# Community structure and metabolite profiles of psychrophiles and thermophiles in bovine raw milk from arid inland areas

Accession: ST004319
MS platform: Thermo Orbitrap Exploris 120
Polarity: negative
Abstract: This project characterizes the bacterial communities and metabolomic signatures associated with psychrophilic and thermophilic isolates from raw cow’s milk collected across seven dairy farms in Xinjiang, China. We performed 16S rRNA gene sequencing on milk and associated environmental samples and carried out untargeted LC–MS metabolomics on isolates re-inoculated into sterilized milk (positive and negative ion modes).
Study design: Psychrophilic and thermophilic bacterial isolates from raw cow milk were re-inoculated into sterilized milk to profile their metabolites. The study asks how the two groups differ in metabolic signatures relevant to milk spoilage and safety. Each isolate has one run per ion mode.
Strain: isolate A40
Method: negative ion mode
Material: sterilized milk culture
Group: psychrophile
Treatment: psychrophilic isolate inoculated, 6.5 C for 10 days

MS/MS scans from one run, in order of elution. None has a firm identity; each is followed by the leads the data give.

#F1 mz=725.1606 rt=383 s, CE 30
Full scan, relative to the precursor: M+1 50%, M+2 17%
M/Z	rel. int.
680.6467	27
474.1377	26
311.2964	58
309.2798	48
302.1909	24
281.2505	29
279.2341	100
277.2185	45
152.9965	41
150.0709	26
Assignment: Tentative composition C31H33O20-. A better scan would help confirm this.

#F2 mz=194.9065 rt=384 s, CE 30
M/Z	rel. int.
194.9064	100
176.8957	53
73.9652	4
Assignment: Likely inorganic or metal-containing ion. A better scan would help confirm this.

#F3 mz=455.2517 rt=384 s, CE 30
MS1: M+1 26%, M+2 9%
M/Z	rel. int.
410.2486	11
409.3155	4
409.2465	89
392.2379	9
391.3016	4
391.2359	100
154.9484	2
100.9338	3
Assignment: Neutral losses: CH2O2 to 409.2465, CH2O2 + H2O to 391.2359. Ranked ion formulas (unconfirmed): C23H40N2O3PS- (71% of fragment height).

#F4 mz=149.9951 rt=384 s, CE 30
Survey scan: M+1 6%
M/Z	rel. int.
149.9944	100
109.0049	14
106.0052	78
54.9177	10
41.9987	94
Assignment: C5N3O3-; most likely C5HN3O3 as [M-H]-. No structure assigned.

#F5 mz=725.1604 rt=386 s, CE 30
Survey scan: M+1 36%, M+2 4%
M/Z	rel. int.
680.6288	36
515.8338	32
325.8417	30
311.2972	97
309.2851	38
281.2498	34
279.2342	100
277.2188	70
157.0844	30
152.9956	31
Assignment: Tentative composition C31H33O20-. A better scan would help confirm this. Some main peaks are unassigned, so the spectrum may be mixed.

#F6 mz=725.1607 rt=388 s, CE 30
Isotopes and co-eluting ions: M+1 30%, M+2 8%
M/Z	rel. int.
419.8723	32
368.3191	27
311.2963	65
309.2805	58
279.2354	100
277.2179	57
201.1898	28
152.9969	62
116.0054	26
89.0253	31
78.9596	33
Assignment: Tentative composition C31H33O20-. A better scan would help confirm this. Some main peaks are unassigned, so the spectrum may be mixed.

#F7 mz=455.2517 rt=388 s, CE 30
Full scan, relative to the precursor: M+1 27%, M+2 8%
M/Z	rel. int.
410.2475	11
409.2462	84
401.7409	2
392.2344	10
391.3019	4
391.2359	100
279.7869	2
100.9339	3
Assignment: Neutral losses: CH2O2 to 409.2462, CH2O2 + H2O to 391.2359. Ranked ion formulas (unconfirmed): C21H35N4O7- (69% of fragment height).

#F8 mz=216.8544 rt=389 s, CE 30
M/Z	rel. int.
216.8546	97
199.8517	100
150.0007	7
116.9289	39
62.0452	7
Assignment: Likely inorganic or metal-containing ion.
